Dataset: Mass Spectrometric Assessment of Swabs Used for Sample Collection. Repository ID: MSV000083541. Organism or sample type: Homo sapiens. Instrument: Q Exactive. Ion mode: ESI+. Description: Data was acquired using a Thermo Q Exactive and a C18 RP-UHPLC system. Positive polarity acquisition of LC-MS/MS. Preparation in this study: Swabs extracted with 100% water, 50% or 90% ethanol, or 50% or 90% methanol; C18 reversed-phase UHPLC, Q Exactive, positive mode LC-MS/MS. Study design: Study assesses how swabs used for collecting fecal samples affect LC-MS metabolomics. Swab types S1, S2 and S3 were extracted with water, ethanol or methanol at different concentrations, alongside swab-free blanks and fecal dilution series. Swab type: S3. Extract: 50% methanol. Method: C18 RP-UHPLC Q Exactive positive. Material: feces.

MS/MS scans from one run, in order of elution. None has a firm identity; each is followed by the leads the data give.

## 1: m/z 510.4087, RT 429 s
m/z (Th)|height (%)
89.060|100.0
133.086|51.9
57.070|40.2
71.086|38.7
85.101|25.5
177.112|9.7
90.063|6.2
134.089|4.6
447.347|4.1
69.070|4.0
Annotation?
C27H57O8+; most likely C27H56O8 as [M+H]+. No structure assigned. The selected precursor is its M+1 isotope peak.

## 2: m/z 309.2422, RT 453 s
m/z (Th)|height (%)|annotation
277.216|100.0|C18H29O2+
81.070|77.7|C6H9+
71.086|67.5|C5H11+
151.112|58.2|C10H15O+
99.081|54.2|C6H11O+
93.070|50.5|C7H9+
67.055|43.1|C5H7+
83.086|40.8|C6H11+
107.086|39.5|C8H11+
95.086|38.5|C7H11+
69.070|36.8|C5H9+
179.143|34.3|C12H19O+
161.132|28.9|C12H17+
79.055|28.5|C6H7+
149.133|28.4|C11H17+
147.117|27.2|C11H15+
133.101|26.5|C10H13+
105.070|25.5|C8H9+
95.050|25.2|C6H7O+
119.086|24.9|C9H11+
121.101|23.6|C9H13+
109.102|23.4|C8H13+
135.117|22.4|C10H15+
81.034|21.2|C5H5O+
55.055|19.4|C4H7+
57.070|19.4|C4H9+
125.096|18.3|C8H13O+
109.065|17.7|C7H9O+
97.101|17.5|C7H13+
91.054|16.9|C7H7+
309.242|15.9|C19H33O3+ (precursor)
111.081|15.8|C7H11O+
165.128|14.5|C11H17O+
231.212|14.2|C17H27+
163.112|14.1|C11H15O+
259.206|14.0|C18H27O+
Best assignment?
A weak lead: FA 18:3;O methyl ester, C19H32O3, [M+H]+.

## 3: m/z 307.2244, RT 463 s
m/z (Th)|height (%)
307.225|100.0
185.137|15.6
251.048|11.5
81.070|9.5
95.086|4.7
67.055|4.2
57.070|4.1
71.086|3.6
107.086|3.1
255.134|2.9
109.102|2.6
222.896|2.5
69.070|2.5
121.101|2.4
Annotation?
Small ions: 109.102 C8H13+, 107.086 C8H11+, 95.086 C7H11+, 81.070 C6H9+, 71.086 C5H11+, 69.070 C5H9+, 67.055 C5H7+, 57.070 C4H9+.

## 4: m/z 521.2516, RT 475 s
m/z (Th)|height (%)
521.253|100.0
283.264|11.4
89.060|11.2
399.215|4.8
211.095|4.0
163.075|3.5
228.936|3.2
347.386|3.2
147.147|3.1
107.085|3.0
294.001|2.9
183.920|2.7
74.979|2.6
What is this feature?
Tentative formulas, best first: C29H38NaO7+ (score 0.09, explains 58%). Small ions: 107.085 C8H11+, 89.060 C4H9O2+.

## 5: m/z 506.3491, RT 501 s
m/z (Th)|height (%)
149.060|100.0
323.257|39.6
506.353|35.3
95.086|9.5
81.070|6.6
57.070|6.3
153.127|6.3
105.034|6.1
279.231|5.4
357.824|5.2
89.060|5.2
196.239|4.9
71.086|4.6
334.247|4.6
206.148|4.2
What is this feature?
Small ions: 95.086 C7H11+, 89.060 C4H9O2+, 81.070 C6H9+, 57.070 C4H9+.

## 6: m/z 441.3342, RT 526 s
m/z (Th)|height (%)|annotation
95.086|100.0|C7H11+
121.102|76.7|C9H13+
287.238|68.7|C20H31O+
109.101|66.5|C8H13+
149.096|63.5|C10H13O+
135.117|54.0|C10H15+
81.070|37.4|C6H9+
107.086|27.4|C8H11+
137.133|26.4|C10H17+
123.117|25.6|C9H15+
233.190|25.0|C16H25O+
189.164|22.3|C14H21+
215.181|22.0|
235.171|21.9|
175.149|21.6|C13H19+
133.102|21.1|C10H13+
177.164|20.8|C13H21+
97.101|20.2|C7H13+
69.070|19.8|C5H9+
93.070|18.2|C7H9+
161.133|18.2|C12H17+
159.117|17.7|C12H15+
269.227|16.4|C20H29+
119.086|16.4|C9H11+
83.086|16.2|C6H11+
191.180|14.6|C14H23+
135.080|14.5|C9H11O+
145.101|14.5|C11H13+
187.149|14.2|C14H19+
111.117|13.1|C8H15+
283.241|13.1|
421.909|12.3|
149.133|12.1|C11H17+
161.902|12.0|
147.117|11.5|C11H15+
57.070|11.1|C4H9+
Annotation?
Tentative composition C27H46NaO3+.

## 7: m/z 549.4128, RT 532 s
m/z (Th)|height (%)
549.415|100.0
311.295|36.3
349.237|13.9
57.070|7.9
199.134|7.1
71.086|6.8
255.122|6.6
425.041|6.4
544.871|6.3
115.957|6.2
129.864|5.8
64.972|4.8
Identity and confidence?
Tentative formulas, best first: C33H57O6+ (score 0.20, explains 63%). Small ions: 71.086 C5H11+, 57.070 C4H9+.

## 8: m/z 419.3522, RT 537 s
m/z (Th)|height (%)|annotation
177.091|100.0|C11H13O2+
85.101|29.7|C6H13+
81.070|28.0|C6H9+
57.070|28.0|C4H9+
59.050|27.1|C3H7O+
175.150|26.7|
354.414|24.5|
276.017|23.1|
69.070|22.0|C5H9+
69.890|17.0|
Which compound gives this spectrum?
Tentative composition C27H47O3+.
Structure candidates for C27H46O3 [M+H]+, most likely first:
- CC1=CC(=O)C=C(CCC(C)(O)CCCC(C)CCCC(C)CCCC(C)C)C1=O (0.20)
- CC(C)CCCC(C)C1CCC2C3C=CC4(OO)CC(O)CCC4(C)C3CCC12C (0.03)
- 1-(3,5-dihydroxyphenyl)henicosan-2-one, CCCCCCCCCCCCCCCCCCCC(=O)Cc1cc(O)cc(O)c1 (0.03)
- none of these (0.74)
